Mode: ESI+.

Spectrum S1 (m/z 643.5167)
(59.050, 112) [C3H7O+]|(69.071, 47) [C5H9+]|(71.086, 50) [C5H11+]|(81.071, 113) [C6H9+]|(83.086, 40) [C6H11+]|(86.097, 47) [C5H12N+]|(87.045, 44) [C4H7O2+]|(89.060, 137)|(95.086, 69) [C7H11+]|(101.060, 61) [C5H9O2+]|(103.100, 27)|(104.107, 143) [C5H14NO+]|(117.091, 35)|(259.210, 31)|(262.252, 513)|(279.798, 32)|(280.263, 254)|(341.146, 72)|(365.122, 52)|(500.483, 999) [C34H62NO+]|(501.490, 120)|(518.490, 270)|(632.844, 39)
Best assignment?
[M+H]+ of C36H71N2O5P; a weak lead is CCCCCCCCCC=CCCC=CC(O)C(COP(=O)(O)CCN)NC(=O)CCCCCCCCCCCCCCC or something close to it. Likely class: Sphingolipids. Confidence 0.52. Observed at 26.7 min.
Candidates for C36H71N2O5P [M+H]+, with the chance of each: CCCCCCCCCC=CCCC=CC(O)C(COP(=O)(O)CCN)NC(=O)CCCCCCCCCCCCCCC 36%; something else 64%

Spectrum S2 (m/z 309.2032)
(57.034, 58) [C3H5O+]|(59.050, 745) [C3H7O+]|(107.049, 28)|(111.042, 50) [C4H8NaO2+]|(111.117, 21)|(117.091, 112) [C6H13O2+]|(149.060, 23)|(158.963, 18)|(181.086, 60)|(221.151, 52)|(260.878, 19)|(294.836, 53)|(295.211, 24)|(307.135, 20)|(309.203, 999) [precursor]
Which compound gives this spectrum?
Tentatively 2,2,4-Trimethyl-1,3-pentadienol diisobutyrate, CC(C)C(=O)OCC(C)(C)C(OC(=O)C(C)C)C(C)C (C16H30O4, [M+Na]+). Confidence 0.52. Observed at 26.7 min.
Candidates for C16H30O4 [M+Na]+, with the chance of each: 2,2,4-Trimethyl-1,3-pentadienol diisobutyrate, CC(C)C(=O)OCC(C)(C)C(OC(=O)C(C)C)C(C)C 52%; something else 48%

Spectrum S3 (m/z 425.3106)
(57.034, 86) [C3H5O+]|(57.071, 26)|(59.050, 999) [C3H7O+]|(71.086, 27)|(89.061, 47) [C4H9O2+]|(101.060, 153) [C5H9O2+]|(115.076, 30)|(117.091, 200) [C6H13O2+]|(175.133, 35)|(266.249, 30)|(365.192, 86)
Best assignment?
[M+H]+ of C21H44O8, probably PPG (7), CC(O)COC(C)COC(C)COC(C)COC(C)COC(C)COC(C)CO. Likely class: Organooxygen compounds. Confidence 0.71. Observed at 26.7 min.
Candidates for C21H44O8 [M+H]+, with the chance of each: PPG (7), CC(O)COC(C)COC(C)COC(C)COC(C)COC(C)COC(C)CO 71%; something else 29%

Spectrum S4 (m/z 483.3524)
(57.034, 109) [C3H5O+]|(57.071, 42) [C4H9+]|(59.050, 999) [C3H7O+]|(71.086, 20)|(89.060, 135) [C4H9O2+]|(101.060, 212) [C5H9O2+]|(104.107, 262)|(117.091, 197) [C6H13O2+]|(133.086, 90) [C6H13O3+]|(184.073, 51)|(311.258, 62)|(341.145, 21)|(343.143, 42)|(357.155, 21)
Best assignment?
[M+H]+ of C24H50O9; a weak lead is CC(O)COC(C)COC(C)COC(C)COCC(C)OCC(C)OCC(C)OCC(C)O or something close to it. Likely class: Organooxygen compounds. Confidence 0.50. Observed at 26.8 min.
Candidates for C24H50O9 [M+H]+, with the chance of each: PPG (8), CC(O)COC(C)COC(C)COC(C)COC(C)COC(C)COC(C)COC(C)CO 30%; CC(O)COC(C)COC(C)COC(C)COCC(C)OCC(C)OCC(C)OCC(C)O 9%; something else 61%

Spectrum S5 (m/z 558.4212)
(51.898, 21)|(51.985, 24)|(57.034, 54) [C3H5O+]|(59.050, 999) [C3H7O+]|(81.910, 30)|(89.060, 44) [C4H9O2+]|(104.107, 124)|(115.076, 30)|(116.022, 23)|(117.091, 233) [C6H13O2+]|(118.094, 27)|(133.086, 29)|(154.015, 22)|(154.910, 22)|(184.074, 154) [C9H12O4+•]|(277.217, 28)|(341.145, 51)|(343.141, 147)|(344.146, 30)|(405.024, 31)|(518.705, 33)
Annotation?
[M+NH4]+ of C27H56O10, probably PPG (9), CC(O)COC(C)COC(C)COC(C)COC(C)COC(C)COC(C)COC(C)COC(C)CO. Likely class: Organooxygen compounds. Confidence 0.89. Observed at 26.8 min.
Candidates for C27H56O10 [M+NH4]+, with the chance of each: PPG (9), CC(O)COC(C)COC(C)COC(C)COC(C)COC(C)COC(C)COC(C)COC(C)CO 89%; something else 11%

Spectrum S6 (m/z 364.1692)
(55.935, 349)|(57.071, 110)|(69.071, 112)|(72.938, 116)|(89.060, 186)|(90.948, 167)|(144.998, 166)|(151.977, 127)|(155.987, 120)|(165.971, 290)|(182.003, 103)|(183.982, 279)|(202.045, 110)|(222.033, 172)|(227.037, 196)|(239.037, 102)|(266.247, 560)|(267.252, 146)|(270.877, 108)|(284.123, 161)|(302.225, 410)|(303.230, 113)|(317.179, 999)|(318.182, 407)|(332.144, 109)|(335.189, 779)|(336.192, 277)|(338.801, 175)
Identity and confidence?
Reads as iron adduct ion (FeC17H30N3O2+). A better scan would help confirm this. Confidence 0.76. Observed at 26.8 min.

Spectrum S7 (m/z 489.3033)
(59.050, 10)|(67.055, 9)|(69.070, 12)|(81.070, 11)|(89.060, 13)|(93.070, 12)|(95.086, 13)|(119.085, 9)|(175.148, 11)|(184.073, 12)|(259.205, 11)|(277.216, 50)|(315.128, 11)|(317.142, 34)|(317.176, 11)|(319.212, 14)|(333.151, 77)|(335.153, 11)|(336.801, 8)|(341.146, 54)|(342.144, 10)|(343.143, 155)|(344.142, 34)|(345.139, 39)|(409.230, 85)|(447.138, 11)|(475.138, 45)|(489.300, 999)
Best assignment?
Fragments with one fitting formula: 95.086 C7H11+, 93.070 C7H9+, 89.060 C4H9O2+, 81.070 C6H9+, 69.070 C5H9+, 67.055 C5H7+, 59.050 C3H7O+. No confident formula. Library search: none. Observed at 26.8 min.

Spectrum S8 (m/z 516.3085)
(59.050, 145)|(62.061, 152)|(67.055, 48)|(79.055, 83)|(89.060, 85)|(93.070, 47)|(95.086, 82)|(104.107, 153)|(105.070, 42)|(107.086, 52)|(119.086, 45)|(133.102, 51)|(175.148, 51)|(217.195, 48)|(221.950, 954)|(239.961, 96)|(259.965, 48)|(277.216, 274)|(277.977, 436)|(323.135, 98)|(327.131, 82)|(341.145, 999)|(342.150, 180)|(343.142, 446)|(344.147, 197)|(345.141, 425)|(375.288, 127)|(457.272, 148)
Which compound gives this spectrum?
Ion formula probably C26H47NO7P+. This spectrum alone may not be enough to confirm it. Observed at 26.8 min.

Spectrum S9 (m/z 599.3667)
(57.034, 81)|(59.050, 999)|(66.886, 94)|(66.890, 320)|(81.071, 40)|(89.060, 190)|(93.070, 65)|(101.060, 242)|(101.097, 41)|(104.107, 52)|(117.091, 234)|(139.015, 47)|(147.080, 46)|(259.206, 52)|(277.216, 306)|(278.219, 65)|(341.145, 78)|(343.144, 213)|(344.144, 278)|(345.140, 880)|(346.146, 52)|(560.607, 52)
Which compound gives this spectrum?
Fragments with one fitting formula: 117.091 C6H13O2+, 104.107 C5H14NO+, 101.060 C5H9O2+, 93.070 C7H9+, 89.060 C4H9O2+. Often a marker: 89.060 (polyethylene glycol unit); isomers are possible. No confident formula. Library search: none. Observed at 26.8 min.

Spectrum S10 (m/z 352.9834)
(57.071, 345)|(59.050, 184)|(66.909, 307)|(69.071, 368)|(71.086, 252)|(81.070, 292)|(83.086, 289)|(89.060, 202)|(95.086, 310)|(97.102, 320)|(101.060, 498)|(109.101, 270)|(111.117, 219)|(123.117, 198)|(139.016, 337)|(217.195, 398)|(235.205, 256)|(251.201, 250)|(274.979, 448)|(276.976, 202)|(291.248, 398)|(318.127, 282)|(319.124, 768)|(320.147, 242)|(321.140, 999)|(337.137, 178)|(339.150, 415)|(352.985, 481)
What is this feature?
Fragments with one fitting formula: 123.117 C9H15+, 111.117 C8H15+, 109.101 C8H13+, 101.060 C5H9O2+, 97.102 C7H13+, 95.086 C7H11+, 89.060 C4H9O2+, 83.086 C6H11+, 81.070 C6H9+, 71.086 C5H11+, 69.071 C5H9+, 59.050 C3H7O+. Often a marker: 89.060 (polyethylene glycol unit); isomers are possible. No confident formula. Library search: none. Observed at 26.8 min.

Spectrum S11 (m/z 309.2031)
(57.034, 50) [C3H5O+]|(59.050, 680) [C3H7O+]|(107.049, 25)|(111.042, 57) [C4H8NaO2+]|(111.117, 36) [C8H15+]|(117.091, 81) [C6H13O2+]|(149.060, 23)|(181.086, 56)|(221.151, 63)|(294.836, 58)|(295.213, 110)|(296.215, 25)|(307.135, 119)|(309.203, 999) [precursor]
Annotation?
Tentatively 2,2,4-Trimethyl-1,3-pentadienol diisobutyrate, CC(C)C(=O)OCC(C)(C)C(OC(=O)C(C)C)C(C)C (C16H30O4, [M+Na]+). Confidence 0.52. Observed at 26.8 min.
Candidates for C16H30O4 [M+Na]+, with the chance of each: 2,2,4-Trimethyl-1,3-pentadienol diisobutyrate, CC(C)C(=O)OCC(C)(C)C(OC(=O)C(C)C)C(C)C 52%; something else 48%

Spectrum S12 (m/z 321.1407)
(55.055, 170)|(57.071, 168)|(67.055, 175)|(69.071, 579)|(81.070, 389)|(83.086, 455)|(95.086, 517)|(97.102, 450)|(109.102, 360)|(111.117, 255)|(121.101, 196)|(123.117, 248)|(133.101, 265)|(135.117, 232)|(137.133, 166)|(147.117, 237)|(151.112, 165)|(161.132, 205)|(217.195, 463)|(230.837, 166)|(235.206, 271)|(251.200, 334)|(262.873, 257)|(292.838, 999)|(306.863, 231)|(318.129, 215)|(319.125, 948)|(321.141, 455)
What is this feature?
Fragments with one fitting formula: 151.112 C10H15O+, 137.133 C10H17+, 135.117 C10H15+, 133.101 C10H13+, 123.117 C9H15+, 121.101 C9H13+, 111.117 C8H15+, 109.102 C8H13+, 97.102 C7H13+, 95.086 C7H11+, 83.086 C6H11+, 81.070 C6H9+, 69.071 C5H9+, 67.055 C5H7+. No confident formula. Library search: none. Observed at 26.8 min.

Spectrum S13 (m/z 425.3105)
(57.034, 81) [C3H5O+]|(57.071, 30)|(59.050, 999) [C3H7O+]|(67.099, 36)|(89.060, 42) [C4H9O2+]|(101.060, 142) [C5H9O2+]|(115.075, 28)|(117.091, 186) [C6H13O2+]|(175.133, 21)|(266.249, 32)|(284.259, 21)|(365.192, 79)
Which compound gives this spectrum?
[M+H]+ of C21H44O8, probably PPG (7), CC(O)COC(C)COC(C)COC(C)COC(C)COC(C)COC(C)CO. Likely class: Organooxygen compounds. Confidence 0.72. Observed at 26.8 min.
Candidates for C21H44O8 [M+H]+, with the chance of each: PPG (7), CC(O)COC(C)COC(C)COC(C)COC(C)COC(C)COC(C)CO 72%; something else 28%

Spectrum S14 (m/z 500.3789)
(57.034, 61) [C3H5O+]|(57.071, 63) [C4H9+]|(59.050, 999) [C3H7O+]|(81.071, 69) [C6H9+]|(93.070, 68) [C7H9+]|(95.086, 63) [C7H11+]|(117.091, 299) [C6H13O2+]|(161.096, 58) [C11H13O+]|(193.123, 61) [C12H17O2+]|(207.139, 64) [C13H19O2+]|(217.195, 66) [C16H25+]|(238.216, 122) [C15H28NO+]|(259.206, 90) [C18H27O+]|(274.953, 71)|(276.951, 77)|(277.216, 202)|(278.220, 99)|(336.803, 81)|(338.801, 162)|(341.144, 124)|(342.148, 97)|(343.143, 347)|(344.145, 133)|(345.141, 234)|(346.145, 82)|(364.780, 77)|(438.395, 217)|(439.399, 66)
Identity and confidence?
[M+NH4]+ of C24H50O9, probably PPG (8), CC(O)COC(C)COC(C)COC(C)COC(C)COC(C)COC(C)COC(C)CO. Likely class: Organooxygen compounds. Confidence 0.81. Observed at 26.8 min.
Candidates for C24H50O9 [M+NH4]+, with the chance of each: PPG (8), CC(O)COC(C)COC(C)COC(C)COC(C)COC(C)COC(C)COC(C)CO 81%; something else 19%

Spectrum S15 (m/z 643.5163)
(55.055, 30)|(59.050, 179) [C3H7O+]|(67.055, 41) [C5H7+]|(73.911, 27)|(81.070, 39)|(83.086, 34)|(87.045, 49) [C4H7O2+]|(89.060, 64)|(90.105, 30)|(95.086, 122) [C7H11+]|(104.107, 64) [C5H14NO+]|(133.086, 39)|(203.009, 45)|(256.265, 37)|(262.253, 501) [C18H32N+]|(280.263, 224)|(345.222, 31)|(500.483, 999) [C34H62NO+]|(501.487, 171)|(514.692, 37)|(518.493, 308)
What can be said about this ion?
[M+H]+ of C36H71N2O5P; a weak lead is CCCCCCCCCC=CCCC=CC(O)C(COP(=O)(O)CCN)NC(=O)CCCCCCCCCCCCCCC or something close to it. Likely class: Sphingolipids. Confidence 0.52. Observed at 26.8 min.
Candidates for C36H71N2O5P [M+H]+, with the chance of each: CCCCCCCCCC=CCCC=CC(O)C(COP(=O)(O)CCN)NC(=O)CCCCCCCCCCCCCCC 37%; something else 63%

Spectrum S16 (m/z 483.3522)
(57.034, 88) [C3H5O+]|(57.071, 40)|(59.050, 999) [C3H7O+]|(86.097, 31)|(89.060, 133) [C4H9O2+]|(101.060, 220) [C5H9O2+]|(104.107, 237)|(115.076, 37)|(117.091, 221) [C6H13O2+]|(133.086, 103) [C6H13O3+]|(175.133, 21)|(184.073, 43)|(311.258, 73)|(343.145, 20)
Identity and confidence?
Ion C24H51O9+, likely [M+H]+ of C24H50O9; structure open. Likely class: Organooxygen compounds. Confidence 0.86. Observed at 26.9 min.
Candidates for C24H50O9 [M+H]+, with the chance of each: PPG (8), CC(O)COC(C)COC(C)COC(C)COC(C)COC(C)COC(C)COC(C)CO 30%; CC(O)COC(C)COC(C)COC(C)COCC(C)OCC(C)OCC(C)OCC(C)O 9%; something else 61%

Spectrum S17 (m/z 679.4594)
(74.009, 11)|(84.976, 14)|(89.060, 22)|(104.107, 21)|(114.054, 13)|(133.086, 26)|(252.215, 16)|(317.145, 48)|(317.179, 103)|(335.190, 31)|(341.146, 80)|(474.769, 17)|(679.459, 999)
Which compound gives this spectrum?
Ion formula probably C33H68NaO12+. This ion alone may not settle the call. Observed at 26.9 min.

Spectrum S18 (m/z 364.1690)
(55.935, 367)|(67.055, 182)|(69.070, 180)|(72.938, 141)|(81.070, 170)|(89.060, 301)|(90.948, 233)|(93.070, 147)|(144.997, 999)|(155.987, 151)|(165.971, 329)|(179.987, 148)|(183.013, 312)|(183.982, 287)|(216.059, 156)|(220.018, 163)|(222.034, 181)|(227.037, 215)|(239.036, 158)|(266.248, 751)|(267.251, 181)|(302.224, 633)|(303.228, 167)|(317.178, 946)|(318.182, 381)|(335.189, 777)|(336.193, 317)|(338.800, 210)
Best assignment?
Reads as iron adduct ion (FeC17H30N3O2+). A better scan would help confirm this. Confidence 0.76. Observed at 26.9 min.

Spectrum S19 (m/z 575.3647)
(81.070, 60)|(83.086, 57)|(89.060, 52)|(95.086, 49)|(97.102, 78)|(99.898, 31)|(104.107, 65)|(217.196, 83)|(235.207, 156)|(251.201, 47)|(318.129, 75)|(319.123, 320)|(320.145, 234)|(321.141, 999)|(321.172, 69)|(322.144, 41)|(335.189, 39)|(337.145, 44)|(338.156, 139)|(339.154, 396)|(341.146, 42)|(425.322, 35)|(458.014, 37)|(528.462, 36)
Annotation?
Fragments with one fitting formula: 104.107 C5H14NO+, 97.102 C7H13+, 89.060 C4H9O2+, 83.086 C6H11+, 81.070 C6H9+. No confident formula. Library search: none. Observed at 26.9 min.

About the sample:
Sample origin: Bathymodiolus childressi
Mass spectrometer: Q Exactive
Preparation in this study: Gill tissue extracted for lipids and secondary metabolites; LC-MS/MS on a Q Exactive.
Material: gill tissue
Data set: Bathymodiolus comp
Repository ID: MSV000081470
